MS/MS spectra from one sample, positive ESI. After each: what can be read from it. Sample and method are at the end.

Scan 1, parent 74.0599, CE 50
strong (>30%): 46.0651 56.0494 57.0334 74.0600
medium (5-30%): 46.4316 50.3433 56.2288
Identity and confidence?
Ion C3H8NO+, likely [M+H]+ of C3H7NO; structure open. The spectrum may be mixed. Observed at 8.8 min.
Structure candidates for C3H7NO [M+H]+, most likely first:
39% Aminoacetone, CC(=O)CN
9% Propanamide, CCC(N)=O
3% 2-aminoprop-2-en-1-ol, C=C(N)CO
49% none of these
Peak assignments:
m/z 46.0651 C2H8N+ loss of CO
m/z 56.0494 C3H6N+ loss of H2O
m/z 57.0334 C3H5O+ loss of NH3
m/z 74.0600 C3H8NO+ (precursor)

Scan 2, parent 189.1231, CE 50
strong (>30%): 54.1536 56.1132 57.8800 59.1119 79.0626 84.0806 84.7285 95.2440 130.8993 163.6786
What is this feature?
The ion is C8H17N2O3+. Much of the strong signal is not assigned to this ion. Observed at 8.8 min.

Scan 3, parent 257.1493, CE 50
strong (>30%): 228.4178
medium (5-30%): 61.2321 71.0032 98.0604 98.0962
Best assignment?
The ion is C12H21N2O4+. This scan alone may not settle the call. Much of the strong signal is not assigned to this ion. Observed at 8.8 min.

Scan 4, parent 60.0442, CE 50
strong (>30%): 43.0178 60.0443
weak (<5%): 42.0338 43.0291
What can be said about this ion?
[M+H]+ of C2H5NO; a weak lead is Acetamide, CC(N)=O or something close to it. Observed at 8.8 min.
Structure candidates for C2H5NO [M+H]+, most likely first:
46% Acetamide, CC(N)=O
54% none of these
Peak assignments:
m/z 42.0338 C2H4N+ loss of H2O
m/z 43.0178 C2H3O+ loss of NH3
m/z 60.0443 C2H6NO+ (precursor)

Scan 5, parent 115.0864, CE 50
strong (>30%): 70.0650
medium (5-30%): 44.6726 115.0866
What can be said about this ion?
The ion is C5H11N2O+. This scan alone may not settle the call. Observed at 8.8 min.
Structure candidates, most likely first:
30% Ornithine, NCCCC(N)C(=O)O as [M+H-H2O]+
9% prolinamide, NC(=O)C1CCCN1 as [M+H]+
4% 3-aminopiperidin-2-one, NC1CCCNC1=O as [M+H]+
57% none of these
Peak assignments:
m/z 70.0650 C4H8N+ loss of CH3NO
m/z 115.0866 C5H11N2O+ (precursor)

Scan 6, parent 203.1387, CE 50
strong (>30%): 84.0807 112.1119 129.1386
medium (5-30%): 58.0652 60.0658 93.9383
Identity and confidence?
Ion C9H19N2O3+, likely [M+H]+ of C9H18N2O3; structure open. The spectrum may be mixed. Observed at 8.8 min.
Peak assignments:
m/z 58.0652 C3H8N+ loss of C6H11NO3
m/z 84.0807 C5H10N+ loss of C4H9NO3
m/z 112.1119 C7H14N+ loss of C2H5NO3
m/z 129.1386 C7H17N2+ loss of C2H2O3

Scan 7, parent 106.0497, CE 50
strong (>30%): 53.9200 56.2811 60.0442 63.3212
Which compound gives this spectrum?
The ion is C3H8NO3+. This scan alone may not settle the call. Much of the strong signal is not assigned to this ion. Observed at 8.8 min.

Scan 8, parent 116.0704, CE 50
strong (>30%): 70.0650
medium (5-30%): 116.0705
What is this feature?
Ion C5H10NO2+, likely [M+H]+ of C5H9NO2; structure open. This scan alone may not settle the call. Observed at 8.8 min.
Structure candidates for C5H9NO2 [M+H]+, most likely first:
33% Proline, O=C(O)C1CCCN1
67% none of these
Peak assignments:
m/z 70.0650 C4H8N+ loss of CH2O2
m/z 116.0705 C5H10NO2+ (precursor)

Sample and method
Mass spectrometer: Thermo Orbitrap Exploris 240
Run type: blank
Sample metadata: material: Bacterial cells
Study: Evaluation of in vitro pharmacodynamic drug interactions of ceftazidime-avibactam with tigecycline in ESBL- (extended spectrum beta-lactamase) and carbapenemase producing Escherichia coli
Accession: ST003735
